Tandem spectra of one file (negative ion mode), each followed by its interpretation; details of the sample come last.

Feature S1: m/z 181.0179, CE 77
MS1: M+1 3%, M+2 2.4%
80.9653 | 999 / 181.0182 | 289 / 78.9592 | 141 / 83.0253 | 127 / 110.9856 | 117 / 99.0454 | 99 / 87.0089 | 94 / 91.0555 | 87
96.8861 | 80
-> Ion C5H9O5S-, likely [M-H]- of C5H10O5S; structure open. RT = 11.6 min.
Fragment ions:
- 80.9653 = HO3S- loss of C5H8O2
- 87.0089 = C3H3O3- loss of C2H6O2S
- 99.0454 = C5H7O2- loss of H2O3S
- 181.0182 = precursor

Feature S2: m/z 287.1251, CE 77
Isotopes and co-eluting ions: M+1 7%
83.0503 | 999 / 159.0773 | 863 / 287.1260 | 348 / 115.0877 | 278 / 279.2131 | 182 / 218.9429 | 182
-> Best ion formula, uncertain: C12H19N2O6-. RT = 11.6 min.
Fragment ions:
- 83.0503 = C5H7O-
- 115.0877 = C5H11N2O- loss of C7H8O5
- 159.0773 = C6H11N2O3- loss of C6H8O3
- 287.1260 = precursor
Possible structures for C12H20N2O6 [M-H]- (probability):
- 0.37 CNC(CC(=O)O)CC(=O)NC(CC(C)=O)CC(=O)O
- 0.03 6-[2-(5-carboxypentanoyl)hydrazinyl]-6-oxohexanoic acid, O=C(O)CCCCC(=O)NNC(=O)CCCCC(=O)O
- 0.60 something else

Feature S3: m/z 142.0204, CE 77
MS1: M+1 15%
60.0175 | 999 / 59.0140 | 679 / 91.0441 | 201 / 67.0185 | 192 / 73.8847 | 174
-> No confident formula. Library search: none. RT = 11.9 min

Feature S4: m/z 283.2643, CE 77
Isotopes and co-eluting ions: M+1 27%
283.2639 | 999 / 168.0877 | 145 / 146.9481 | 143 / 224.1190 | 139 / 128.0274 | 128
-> Best ion formula, uncertain: C18H35O2-. RT = 12.0 min

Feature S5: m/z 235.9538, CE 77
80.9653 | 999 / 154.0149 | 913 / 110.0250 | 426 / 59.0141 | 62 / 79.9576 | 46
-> No confident formula. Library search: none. The spectrum may be mixed. RT = 12.1 min

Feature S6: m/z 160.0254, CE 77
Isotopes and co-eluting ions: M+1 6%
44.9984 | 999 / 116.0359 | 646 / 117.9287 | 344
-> Ion C5H6NO5-, likely [M-H]- of C5H7NO5; structure open. RT = 12.4 min.
Fragment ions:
- 44.9984 = CHO2- loss of C4H5NO3
- 116.0359 = C4H6NO3- loss of CO2
Possible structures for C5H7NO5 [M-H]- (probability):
- 0.36 N-Formyl-aspartic acid, O=CNC(CC(=O)O)C(=O)O
- 0.64 something else

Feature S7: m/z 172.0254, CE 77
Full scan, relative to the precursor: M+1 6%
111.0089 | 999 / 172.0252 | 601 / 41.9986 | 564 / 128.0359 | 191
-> Ion C6H6NO5-, likely [M-H]- of C6H7NO5; structure open. RT = 12.4 min.
Fragment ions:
- 41.9986 = CNO- loss of C5H6O4
- 111.0089 = C5H3O3- loss of CH3NO2
- 128.0359 = C5H6NO3- loss of CO2
- 172.0252 = precursor
Possible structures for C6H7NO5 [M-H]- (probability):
- 0.26 2,3,4-trihydroxy-5-oxocyclopentene-1-carboxamide, NC(=O)C1=C(O)C(O)C(O)C1=O
- 0.08 4-oxa-1-azabicyclo[3.1.0]hexane-2,3-dicarboxylic acid, O=C(O)C1OC2CN2C1C(=O)O
- 0.66 something else

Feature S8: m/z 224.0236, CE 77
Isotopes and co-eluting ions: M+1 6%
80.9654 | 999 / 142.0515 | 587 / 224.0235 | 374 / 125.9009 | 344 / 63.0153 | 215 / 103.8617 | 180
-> Best ion formula, uncertain: C6H10NO6S-. RT = 12.5 min.
Fragment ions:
- 80.9654 = HO3S- loss of C6H9NO3
- 142.0515 = C6H8NO3- loss of H2O3S
- 224.0235 = precursor

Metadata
Organism or sample type: Escherichia coli
Acquired on: Thermo Orbitrap Exploris 240
Preparation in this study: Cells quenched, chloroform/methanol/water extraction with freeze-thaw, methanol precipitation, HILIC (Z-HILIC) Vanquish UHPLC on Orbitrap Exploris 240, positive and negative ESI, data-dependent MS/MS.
This injection: strain: clinical isolate; material: bacterial cell pellet; time: 0 h; treatment: untreated growth control
Study: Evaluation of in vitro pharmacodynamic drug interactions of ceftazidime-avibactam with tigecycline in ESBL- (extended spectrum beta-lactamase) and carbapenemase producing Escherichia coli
